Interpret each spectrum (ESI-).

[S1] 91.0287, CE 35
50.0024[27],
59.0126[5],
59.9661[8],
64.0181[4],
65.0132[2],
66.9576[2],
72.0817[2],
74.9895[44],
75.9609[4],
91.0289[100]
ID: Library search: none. Formula: undetermined. By mass alone: 64.0181 C4H2N-. tR 3.6 min.

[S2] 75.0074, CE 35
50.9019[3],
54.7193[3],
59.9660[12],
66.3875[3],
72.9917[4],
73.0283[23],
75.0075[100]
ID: Reads as inorganic or metal-containing ion. A better scan would help confirm this. Estimated probability 0.78. tR 3.7 min.

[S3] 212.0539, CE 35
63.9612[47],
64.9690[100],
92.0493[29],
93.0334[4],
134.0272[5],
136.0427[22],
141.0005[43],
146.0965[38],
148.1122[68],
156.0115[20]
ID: Ion formula probably C7H11NNaO5-. Another ion of the same compound would help confirm this. The spectrum may be mixed. tR 3.5 min.

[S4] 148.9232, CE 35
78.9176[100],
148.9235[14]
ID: Reads as inorganic or metal-containing ion. Estimated probability 0.65. tR 3.7 min.

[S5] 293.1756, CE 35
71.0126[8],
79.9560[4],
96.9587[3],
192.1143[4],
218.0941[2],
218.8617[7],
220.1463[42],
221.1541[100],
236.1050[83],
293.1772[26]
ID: The ion is C17H25O4-. A better scan would help confirm this. tR 3.7 min.

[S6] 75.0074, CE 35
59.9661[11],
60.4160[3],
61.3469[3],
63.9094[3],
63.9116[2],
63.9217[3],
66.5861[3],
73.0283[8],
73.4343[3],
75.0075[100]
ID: Reads as inorganic or metal-containing ion. Estimated probability 0.65. tR 3.5 min.

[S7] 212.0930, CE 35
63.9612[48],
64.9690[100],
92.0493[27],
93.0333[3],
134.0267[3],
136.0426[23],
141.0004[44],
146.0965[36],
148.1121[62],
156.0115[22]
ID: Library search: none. Formula: undetermined. By mass alone: 148.1121 C10H14N-, 146.0965 C10H12N-, 92.0493 C6H6N-. The spectrum may be mixed. tR 3.5 min.

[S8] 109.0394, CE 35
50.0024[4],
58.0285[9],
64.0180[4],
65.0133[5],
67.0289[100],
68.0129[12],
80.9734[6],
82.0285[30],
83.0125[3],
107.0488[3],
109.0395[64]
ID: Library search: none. Formula: undetermined. Losses from the precursor: HCN to 82.0285, C2H2O to 67.0289. By mass alone: 82.0285 C4H4NO-, 68.0129 C3H2NO-, 67.0289 C3H3N2-. tR 3.7 min.

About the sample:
Acquired on: Q Exactive
Method: HILIC negative mode DDA
Treatment: 13C7,15N-labelled homarine
Latitude and longitude as deposited: 48.15 N, 123.01 W
Time: 96 hours
Dose: 90 nM
Material: marine particulate matter on filter
Setting: Puget Sound seawater, 8 m depth, summer
Title: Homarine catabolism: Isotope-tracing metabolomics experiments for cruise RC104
